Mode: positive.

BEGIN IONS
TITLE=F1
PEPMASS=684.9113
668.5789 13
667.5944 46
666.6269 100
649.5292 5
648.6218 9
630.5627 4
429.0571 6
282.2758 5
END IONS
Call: Likely inorganic or metal-containing ion. It comes off at 17.8 min.

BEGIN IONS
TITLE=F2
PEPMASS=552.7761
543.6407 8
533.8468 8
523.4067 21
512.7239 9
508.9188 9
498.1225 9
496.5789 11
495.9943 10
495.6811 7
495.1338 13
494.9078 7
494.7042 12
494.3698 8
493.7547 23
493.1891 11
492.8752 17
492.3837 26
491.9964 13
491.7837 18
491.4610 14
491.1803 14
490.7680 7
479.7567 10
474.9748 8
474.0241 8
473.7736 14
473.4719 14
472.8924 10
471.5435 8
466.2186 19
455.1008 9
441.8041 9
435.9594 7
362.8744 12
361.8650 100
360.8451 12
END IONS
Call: Likely inorganic or metal-containing ion. It comes off at 19.0 min.

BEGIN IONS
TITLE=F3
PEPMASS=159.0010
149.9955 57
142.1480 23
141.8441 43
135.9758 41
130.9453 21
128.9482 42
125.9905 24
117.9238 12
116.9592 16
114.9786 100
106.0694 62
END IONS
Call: Likely inorganic or metal-containing ion. It comes off at 18.8 min.

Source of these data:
Organism or sample type: Fungi
Acquired on: amaZon X
Preparation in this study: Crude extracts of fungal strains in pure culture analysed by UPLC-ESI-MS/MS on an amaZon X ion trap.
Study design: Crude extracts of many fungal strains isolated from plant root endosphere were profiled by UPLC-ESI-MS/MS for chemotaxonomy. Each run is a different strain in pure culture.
This injection: material: crude extract of pure fungal culture; setting: root endosphere isolate; method: UPLC-ESI-MS/MS, amaZon X
Project: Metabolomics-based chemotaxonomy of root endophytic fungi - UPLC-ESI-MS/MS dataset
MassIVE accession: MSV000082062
